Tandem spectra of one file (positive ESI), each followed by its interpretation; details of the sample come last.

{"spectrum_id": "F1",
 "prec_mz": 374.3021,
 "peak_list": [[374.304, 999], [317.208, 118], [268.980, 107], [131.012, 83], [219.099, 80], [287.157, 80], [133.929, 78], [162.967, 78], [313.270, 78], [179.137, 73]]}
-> Best ion formula, uncertain: C22H41NNaO2+. This ion alone may not settle the call. Eluted at 5.1 min.

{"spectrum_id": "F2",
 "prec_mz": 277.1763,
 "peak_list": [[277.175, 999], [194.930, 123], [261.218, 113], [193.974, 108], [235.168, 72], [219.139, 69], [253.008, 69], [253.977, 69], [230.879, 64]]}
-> Best ion formula, uncertain: C15H26NaO3+. This scan alone may not settle the call. Eluted at 4.0 min.

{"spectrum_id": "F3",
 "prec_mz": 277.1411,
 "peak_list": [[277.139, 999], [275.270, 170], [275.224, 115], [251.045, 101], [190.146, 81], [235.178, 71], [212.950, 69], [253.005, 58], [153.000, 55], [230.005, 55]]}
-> Best ion formula, uncertain: C16H21O4+. This scan alone may not settle the call. Eluted at 3.7 min.

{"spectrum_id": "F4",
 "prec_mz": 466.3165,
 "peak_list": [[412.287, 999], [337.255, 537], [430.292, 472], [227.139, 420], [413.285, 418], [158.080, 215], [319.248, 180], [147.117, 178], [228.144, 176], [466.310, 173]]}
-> Ion formula C26H44NO6+; adduct and structure open. Class: Steroids and steroid derivatives. Confidence 0.99. Eluted at 3.4 min.
Peak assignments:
  m/z 147.117 C11H15+
  m/z 158.080 C7H12NO3+
  m/z 319.248 C17H35O5+
  m/z 413.285 C23H41O6+ loss of C3H3N
  m/z 430.292 C26H40NO4+ loss of 2 H2O
  m/z 466.310 C26H44NO6+ (precursor)

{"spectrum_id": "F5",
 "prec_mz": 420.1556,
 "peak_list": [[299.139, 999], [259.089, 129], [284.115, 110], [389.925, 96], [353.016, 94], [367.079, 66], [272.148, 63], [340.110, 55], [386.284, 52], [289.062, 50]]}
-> Best ion formula, uncertain: C20H26N3O5S+. This scan alone may not settle the call. Confidence 0.76. Eluted at 3.1 min.
Peak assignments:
  m/z 259.089 C14H15N2OS+
  m/z 284.115 C19H14N3+
  m/z 289.062 C14H13N2O3S+
  m/z 340.110 C18H18N3O2S+ loss of C2H8O3

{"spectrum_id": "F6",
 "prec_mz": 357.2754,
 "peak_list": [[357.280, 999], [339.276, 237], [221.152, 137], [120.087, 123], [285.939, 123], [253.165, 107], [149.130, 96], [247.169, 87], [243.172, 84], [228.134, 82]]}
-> Ion formula C24H37O2+; adduct and structure open. This scan alone may not settle the call. Eluted at 4.1 min.

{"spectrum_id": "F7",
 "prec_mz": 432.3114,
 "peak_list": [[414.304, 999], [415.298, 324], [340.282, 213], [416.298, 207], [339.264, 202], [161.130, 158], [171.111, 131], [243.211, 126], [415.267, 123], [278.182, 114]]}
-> Ion formula C26H42NO4+; adduct and structure open. Eluted at 3.7 min.

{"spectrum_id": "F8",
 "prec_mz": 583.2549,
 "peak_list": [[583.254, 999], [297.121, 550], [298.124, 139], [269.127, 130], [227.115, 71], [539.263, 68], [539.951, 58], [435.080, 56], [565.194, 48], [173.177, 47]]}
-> Best ion formula, uncertain: C33H35N4O6+. Confidence 0.72. Eluted at 3.7 min.
Peak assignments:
  m/z 227.115 C14H15N2O+
  m/z 269.127 C16H17N2O2+
  m/z 297.121 C17H17N2O3+
  m/z 539.263 C32H35N4O4+ loss of CO2
  m/z 583.254 C33H35N4O6+ (precursor)

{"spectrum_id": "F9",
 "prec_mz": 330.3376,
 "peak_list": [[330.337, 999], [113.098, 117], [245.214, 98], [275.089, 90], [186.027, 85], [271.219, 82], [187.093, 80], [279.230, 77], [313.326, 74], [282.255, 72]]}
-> Best ion formula, uncertain: C20H44NO2+. This scan alone may not settle the call. Eluted at 4.4 min.

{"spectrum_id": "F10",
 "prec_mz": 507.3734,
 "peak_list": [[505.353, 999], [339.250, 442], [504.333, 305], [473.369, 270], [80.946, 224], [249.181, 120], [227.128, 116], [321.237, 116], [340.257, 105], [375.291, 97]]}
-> Best ion formula, uncertain: C30H51O6+. This scan alone may not settle the call. Eluted at 5.0 min.

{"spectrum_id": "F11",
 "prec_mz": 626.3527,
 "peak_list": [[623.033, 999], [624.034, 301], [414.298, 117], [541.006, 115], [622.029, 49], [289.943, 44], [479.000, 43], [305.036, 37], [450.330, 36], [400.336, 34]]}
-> Ion formula C32H52NO11+; adduct and structure open. This scan alone may not settle the call. Some main peaks are unassigned, so the spectrum may be mixed. Eluted at 3.4 min.

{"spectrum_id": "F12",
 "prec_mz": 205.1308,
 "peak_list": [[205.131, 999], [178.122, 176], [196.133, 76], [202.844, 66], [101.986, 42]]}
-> Ion formula C10H18N2NaO+; adduct and structure open. This scan alone may not settle the call. Eluted at 3.0 min.

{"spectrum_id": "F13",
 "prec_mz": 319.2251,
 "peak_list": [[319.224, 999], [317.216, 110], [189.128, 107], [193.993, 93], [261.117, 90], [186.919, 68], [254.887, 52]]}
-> Best ion formula, uncertain: C20H31O3+. This scan alone may not settle the call. Eluted at 4.6 min.

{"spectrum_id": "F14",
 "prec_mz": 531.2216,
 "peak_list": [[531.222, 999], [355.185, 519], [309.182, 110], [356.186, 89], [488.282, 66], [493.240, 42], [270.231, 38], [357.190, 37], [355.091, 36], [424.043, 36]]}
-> Best ion formula, uncertain: C26H36NaO10+. This scan alone may not settle the call. Confidence 0.88. Eluted at 3.8 min.
Peak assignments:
  m/z 355.185 C20H28NaO4+
  m/z 531.222 C26H36NaO10+ (precursor)

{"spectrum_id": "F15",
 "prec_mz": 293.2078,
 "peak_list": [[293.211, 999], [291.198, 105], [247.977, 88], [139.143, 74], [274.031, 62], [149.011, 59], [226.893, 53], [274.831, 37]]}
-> Best ion formula, uncertain: C18H29O3+. This scan alone may not settle the call. Eluted at 4.4 min.

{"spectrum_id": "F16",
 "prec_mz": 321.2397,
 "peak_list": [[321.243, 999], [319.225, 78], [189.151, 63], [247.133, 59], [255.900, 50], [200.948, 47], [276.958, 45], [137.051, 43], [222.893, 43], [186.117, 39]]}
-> Best ion formula, uncertain: C20H33O3+. This scan alone may not settle the call. Eluted at 4.8 min.

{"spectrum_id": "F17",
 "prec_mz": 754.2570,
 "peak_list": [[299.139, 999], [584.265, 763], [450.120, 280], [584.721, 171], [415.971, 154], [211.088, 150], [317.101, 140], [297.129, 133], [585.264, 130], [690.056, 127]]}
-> Ranked ion formulas (unconfirmed): C34H44NO18+ (score 0.14, explains 70%). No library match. Eluted at 3.9 min.

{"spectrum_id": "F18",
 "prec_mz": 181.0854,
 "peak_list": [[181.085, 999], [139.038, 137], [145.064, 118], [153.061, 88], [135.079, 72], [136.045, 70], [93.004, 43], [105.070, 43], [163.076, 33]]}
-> Likely formula C10H12O3 ([M+H]+, ion C10H13O3+). Confidence 0.76. Eluted at 3.4 min.
Chance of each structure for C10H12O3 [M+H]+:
  6-acetyl-5-methyl-8-oxabicyclo[3.2.1]oct-6-en-2-one, CC(=O)C1=CC2OC1(C)CCC2=O (0.11)
  2,3-dihydroxy-5-propan-2-ylcyclohepta-2,4,6-trien-1-one, CC(C)c1ccc(=O)c(O)c(O)c1 (0.05)
  1-(2,4-Dihydroxyphenyl)-1-butanone, CCCC(=O)c1ccc(O)cc1O (0.05)
  none of these (0.79)
Peak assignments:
  m/z 105.070 C8H9+ loss of C2H4O3
  m/z 135.079 C9H11O+ loss of CH2O2
  m/z 139.038 C7H7O3+ loss of C3H6
  m/z 145.064 C10H9O+ loss of 2 H2O
  m/z 181.085 C10H13O3+ (precursor)

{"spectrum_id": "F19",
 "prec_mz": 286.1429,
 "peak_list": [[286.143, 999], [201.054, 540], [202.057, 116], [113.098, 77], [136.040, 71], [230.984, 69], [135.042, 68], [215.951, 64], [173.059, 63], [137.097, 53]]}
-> Tentatively Piperine, O=C(C=CC=Cc1ccc2c(c1)OCO2)N1CCCCC1 or a related isomer (C17H19NO3, [M+H]+). Confidence 0.55. Eluted at 3.9 min.
Chance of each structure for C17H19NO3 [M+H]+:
  Piperine, O=C(C=CC=Cc1ccc2c(c1)OCO2)N1CCCCC1 (0.33)
  O=C(C=CC=CC1=CC2=CCOC2=CO1)N1CCCCC1 (0.09)
  none of these (0.58)
Peak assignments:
  m/z 135.042 C8H7O2+
  m/z 136.040 C7H6NO2+
  m/z 173.059 C11H9O2+
  m/z 201.054 C12H9O3+ loss of C5H11N
  m/z 286.143 C17H20NO3+ (precursor)

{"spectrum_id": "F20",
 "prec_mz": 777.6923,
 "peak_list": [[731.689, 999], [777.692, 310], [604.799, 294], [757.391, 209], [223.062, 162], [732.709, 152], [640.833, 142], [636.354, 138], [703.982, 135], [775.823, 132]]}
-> Ion formula C47H94NaO6+; adduct and structure open. This scan alone may not settle the call. Some main peaks are unassigned, so the spectrum may be mixed. Eluted at 3.4 min.

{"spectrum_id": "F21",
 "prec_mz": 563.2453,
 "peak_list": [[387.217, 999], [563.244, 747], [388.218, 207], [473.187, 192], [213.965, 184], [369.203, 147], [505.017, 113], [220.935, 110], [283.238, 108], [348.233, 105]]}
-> Best ion formula, uncertain: C27H40NaO11+. This scan alone may not settle the call. Confidence 0.73. Eluted at 3.5 min.

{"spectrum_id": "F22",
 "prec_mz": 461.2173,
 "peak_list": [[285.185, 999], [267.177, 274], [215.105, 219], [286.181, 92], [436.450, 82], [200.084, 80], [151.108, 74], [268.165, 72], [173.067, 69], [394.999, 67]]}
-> Best ion formula, uncertain: C25H33O8+. Confidence 0.74. Eluted at 3.6 min.
Peak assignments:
  m/z 215.105 C14H15O2+
  m/z 285.185 C19H25O2+

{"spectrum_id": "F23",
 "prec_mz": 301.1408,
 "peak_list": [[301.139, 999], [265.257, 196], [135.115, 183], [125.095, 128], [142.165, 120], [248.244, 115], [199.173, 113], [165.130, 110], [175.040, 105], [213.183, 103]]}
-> Best ion formula, uncertain: C16H22NaO4+. This scan alone may not settle the call. Eluted at 4.7 min.

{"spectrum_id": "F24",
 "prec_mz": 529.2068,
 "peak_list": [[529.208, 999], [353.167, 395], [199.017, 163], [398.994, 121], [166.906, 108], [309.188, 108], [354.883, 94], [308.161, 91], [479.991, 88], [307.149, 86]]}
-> Best ion formula, uncertain: C26H34NaO10+. This scan alone may not settle the call. Confidence 0.79. Eluted at 3.6 min.
Peak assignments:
  m/z 309.188 C14H29O7+
  m/z 353.167 C20H26NaO4+
  m/z 529.208 C26H34NaO10+ (precursor)

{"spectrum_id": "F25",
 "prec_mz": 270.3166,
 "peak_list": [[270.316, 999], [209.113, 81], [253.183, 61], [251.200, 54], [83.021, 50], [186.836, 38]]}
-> Best ion formula, uncertain: C18H40N+. Eluted at 4.1 min.

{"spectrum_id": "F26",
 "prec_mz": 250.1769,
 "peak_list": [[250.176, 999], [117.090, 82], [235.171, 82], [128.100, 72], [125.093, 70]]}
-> Ion formula C13H25NNaO2+; adduct and structure open. This ion alone may not settle the call. Eluted at 3.6 min.

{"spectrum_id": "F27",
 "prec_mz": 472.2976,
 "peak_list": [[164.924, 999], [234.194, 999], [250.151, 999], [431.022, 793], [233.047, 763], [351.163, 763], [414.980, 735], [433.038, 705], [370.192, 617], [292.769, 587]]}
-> Best ion formula, uncertain: C26H43NNaO5+. This ion alone may not settle the call. Eluted at 3.8 min.

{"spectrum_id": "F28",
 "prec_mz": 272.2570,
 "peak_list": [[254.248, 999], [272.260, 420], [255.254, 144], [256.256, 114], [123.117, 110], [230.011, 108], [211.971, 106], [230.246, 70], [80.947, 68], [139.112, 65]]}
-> Best ion formula, uncertain: C16H34NO2+. Confidence 0.77. Eluted at 3.8 min.
Peak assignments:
  m/z 123.117 C9H15+
  m/z 139.112 C9H15O+
  m/z 230.246 C14H32NO+ loss of C2H2O
  m/z 254.248 C16H32NO+ loss of H2O
  m/z 272.260 C16H34NO2+ (precursor)

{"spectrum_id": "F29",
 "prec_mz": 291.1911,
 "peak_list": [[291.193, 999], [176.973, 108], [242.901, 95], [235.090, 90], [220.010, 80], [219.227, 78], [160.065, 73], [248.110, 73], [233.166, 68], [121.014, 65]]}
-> Best ion formula, uncertain: C16H28NaO3+. This ion alone may not settle the call. Eluted at 4.2 min.

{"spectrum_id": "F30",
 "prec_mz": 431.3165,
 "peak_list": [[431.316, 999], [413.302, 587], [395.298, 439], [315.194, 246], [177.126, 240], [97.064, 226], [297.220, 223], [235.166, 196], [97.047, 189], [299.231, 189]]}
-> Best ion formula, uncertain: C27H43O4+. Eluted at 4.4 min.

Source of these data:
Species: Homo sapiens
Instrument: maXis
Study: DrugMetabolism
Repository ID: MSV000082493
